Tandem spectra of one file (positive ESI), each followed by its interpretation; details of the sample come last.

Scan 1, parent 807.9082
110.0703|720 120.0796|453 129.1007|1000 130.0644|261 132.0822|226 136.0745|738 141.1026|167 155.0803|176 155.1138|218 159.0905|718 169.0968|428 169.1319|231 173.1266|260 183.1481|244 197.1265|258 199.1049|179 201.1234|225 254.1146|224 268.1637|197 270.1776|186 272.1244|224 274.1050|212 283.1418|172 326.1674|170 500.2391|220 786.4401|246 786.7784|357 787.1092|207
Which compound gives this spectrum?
Small ions: 159.0905 C10H11N2+, 141.1026 C7H13N2O+, 130.0644 C9H8N+. No formula scored well. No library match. Retention 385 s.

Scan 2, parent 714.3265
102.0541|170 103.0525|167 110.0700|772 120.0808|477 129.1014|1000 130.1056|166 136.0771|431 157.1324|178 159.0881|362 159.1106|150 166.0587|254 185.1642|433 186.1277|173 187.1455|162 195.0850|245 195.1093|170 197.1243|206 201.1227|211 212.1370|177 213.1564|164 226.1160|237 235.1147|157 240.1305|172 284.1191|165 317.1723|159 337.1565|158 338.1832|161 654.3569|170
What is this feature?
Small ions: 102.0541 C4H8NO2+. No formula scored well. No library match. Retention 388 s.

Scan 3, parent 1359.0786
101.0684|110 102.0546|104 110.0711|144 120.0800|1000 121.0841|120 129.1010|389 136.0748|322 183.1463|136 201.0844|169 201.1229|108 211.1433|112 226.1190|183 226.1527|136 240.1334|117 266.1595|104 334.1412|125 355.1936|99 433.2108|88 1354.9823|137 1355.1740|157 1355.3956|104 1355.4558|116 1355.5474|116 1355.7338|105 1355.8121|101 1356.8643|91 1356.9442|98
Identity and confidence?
Small ions: 102.0546 C4H8NO2+. No formula scored well. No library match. Retention 393 s.

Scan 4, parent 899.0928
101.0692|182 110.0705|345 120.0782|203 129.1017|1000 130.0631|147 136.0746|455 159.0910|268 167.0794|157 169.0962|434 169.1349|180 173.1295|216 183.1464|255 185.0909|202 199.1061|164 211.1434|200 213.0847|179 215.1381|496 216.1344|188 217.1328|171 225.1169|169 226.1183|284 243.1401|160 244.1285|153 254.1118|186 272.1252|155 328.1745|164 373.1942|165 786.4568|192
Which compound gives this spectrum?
Small ions: 101.0692 C4H9N2O+. No formula scored well. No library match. Retention 390 s.

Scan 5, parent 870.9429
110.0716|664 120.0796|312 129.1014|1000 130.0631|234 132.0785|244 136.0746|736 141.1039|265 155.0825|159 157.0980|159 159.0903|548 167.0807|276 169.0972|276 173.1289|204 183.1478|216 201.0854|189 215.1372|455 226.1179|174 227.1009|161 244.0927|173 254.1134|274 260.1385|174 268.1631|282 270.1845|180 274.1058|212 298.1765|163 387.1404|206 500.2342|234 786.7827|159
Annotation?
Small ions: 159.0903 C10H11N2+. No formula scored well. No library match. Retention 387 s.

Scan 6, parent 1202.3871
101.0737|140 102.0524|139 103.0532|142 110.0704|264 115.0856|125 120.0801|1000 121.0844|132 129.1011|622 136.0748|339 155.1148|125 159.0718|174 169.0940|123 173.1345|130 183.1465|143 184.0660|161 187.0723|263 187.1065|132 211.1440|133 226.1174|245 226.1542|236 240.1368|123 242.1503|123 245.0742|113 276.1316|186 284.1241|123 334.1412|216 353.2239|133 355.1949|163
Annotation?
Small ions: 115.0856 C5H11N2O+, 103.0532 C8H7+. No formula scored well. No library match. Retention 391 s.

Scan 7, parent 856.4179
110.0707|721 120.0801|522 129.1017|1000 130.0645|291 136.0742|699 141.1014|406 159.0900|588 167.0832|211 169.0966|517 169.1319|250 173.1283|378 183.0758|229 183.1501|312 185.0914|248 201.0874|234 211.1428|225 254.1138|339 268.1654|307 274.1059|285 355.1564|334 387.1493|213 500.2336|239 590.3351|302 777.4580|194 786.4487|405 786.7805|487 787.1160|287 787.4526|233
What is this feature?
Small ions: 130.0645 C9H8N+. No formula scored well. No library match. Retention 384 s.

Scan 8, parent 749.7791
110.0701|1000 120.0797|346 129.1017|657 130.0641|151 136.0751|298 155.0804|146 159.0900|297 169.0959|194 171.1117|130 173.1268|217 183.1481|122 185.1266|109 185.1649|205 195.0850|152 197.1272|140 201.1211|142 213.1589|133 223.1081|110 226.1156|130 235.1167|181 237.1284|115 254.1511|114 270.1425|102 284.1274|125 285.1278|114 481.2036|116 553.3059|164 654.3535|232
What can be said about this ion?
Small ions: 130.0641 C9H8N+. No formula scored well. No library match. Retention 384 s.

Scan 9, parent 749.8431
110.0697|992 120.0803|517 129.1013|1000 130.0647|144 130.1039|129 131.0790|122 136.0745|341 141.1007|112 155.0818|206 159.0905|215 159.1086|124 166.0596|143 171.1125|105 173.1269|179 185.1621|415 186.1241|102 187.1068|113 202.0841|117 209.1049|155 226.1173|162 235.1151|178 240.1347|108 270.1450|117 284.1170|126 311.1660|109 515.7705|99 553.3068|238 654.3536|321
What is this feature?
Small ions: 159.0905 C10H11N2+, 130.0647 C9H8N+. No formula scored well. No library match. Retention 385 s.

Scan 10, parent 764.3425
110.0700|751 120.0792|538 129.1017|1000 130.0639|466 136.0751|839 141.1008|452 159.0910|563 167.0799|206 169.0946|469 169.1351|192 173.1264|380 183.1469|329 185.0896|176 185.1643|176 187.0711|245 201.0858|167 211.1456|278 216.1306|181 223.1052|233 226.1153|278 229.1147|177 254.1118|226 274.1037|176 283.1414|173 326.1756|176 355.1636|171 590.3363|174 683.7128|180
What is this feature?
Small ions: 130.0639 C9H8N+. No formula scored well. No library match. Retention 384 s.

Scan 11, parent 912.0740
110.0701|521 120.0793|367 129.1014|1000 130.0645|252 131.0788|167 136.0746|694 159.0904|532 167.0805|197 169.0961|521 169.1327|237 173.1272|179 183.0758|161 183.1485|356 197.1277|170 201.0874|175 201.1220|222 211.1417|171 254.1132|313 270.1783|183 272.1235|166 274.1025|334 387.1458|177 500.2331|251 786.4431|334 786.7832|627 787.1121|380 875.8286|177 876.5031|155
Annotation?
Small ions: 159.0904 C10H11N2+, 130.0645 C9H8N+. No formula scored well. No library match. Retention 383 s.

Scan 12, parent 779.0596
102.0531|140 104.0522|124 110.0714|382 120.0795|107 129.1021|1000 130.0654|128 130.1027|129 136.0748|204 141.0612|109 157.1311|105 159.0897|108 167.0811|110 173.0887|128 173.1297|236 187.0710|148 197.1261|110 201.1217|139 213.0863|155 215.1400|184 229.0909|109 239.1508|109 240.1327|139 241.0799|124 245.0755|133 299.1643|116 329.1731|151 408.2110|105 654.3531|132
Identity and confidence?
Small ions: 130.0654 C9H8N+, 102.0531 C4H8NO2+. No formula scored well. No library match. Retention 391 s.

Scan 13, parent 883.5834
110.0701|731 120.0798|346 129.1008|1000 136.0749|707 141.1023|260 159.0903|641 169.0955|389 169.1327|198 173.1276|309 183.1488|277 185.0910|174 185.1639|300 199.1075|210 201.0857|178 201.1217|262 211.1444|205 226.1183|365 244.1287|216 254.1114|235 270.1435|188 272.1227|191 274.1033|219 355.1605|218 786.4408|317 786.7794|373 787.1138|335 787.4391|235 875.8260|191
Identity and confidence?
Small ions: 159.0903 C10H11N2+, 141.1023 C7H13N2O+. No formula scored well. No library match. Retention 385 s.

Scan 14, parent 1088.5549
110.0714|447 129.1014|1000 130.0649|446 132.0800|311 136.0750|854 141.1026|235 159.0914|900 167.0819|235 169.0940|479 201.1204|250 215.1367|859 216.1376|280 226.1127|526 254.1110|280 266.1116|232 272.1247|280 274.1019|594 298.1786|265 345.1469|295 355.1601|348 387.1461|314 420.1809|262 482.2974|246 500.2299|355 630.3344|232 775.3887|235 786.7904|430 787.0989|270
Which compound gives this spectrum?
Small ions: 132.0800 C9H10N+, 130.0649 C9H8N+. No formula scored well. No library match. Retention 388 s.

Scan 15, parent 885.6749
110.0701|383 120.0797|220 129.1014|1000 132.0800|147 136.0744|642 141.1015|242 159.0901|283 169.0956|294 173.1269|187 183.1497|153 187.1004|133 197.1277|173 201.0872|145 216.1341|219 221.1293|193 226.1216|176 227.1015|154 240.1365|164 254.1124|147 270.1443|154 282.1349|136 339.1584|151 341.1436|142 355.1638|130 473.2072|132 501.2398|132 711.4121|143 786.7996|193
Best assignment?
Small ions: 132.0800 C9H10N+. No formula scored well. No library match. Retention 389 s.

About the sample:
Source: Mus musculus
MS platform: maXis
Study design: Control mouse dataset with aqueous (A) and organic (B) extraction fractions of numbered samples, plus chow, stool, control and QC samples. Runs are triplicate injections of each sample.
Preparation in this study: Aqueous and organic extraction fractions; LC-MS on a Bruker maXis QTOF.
Extract: aqueous
Study: Mouse dataset
Tags: Mouse
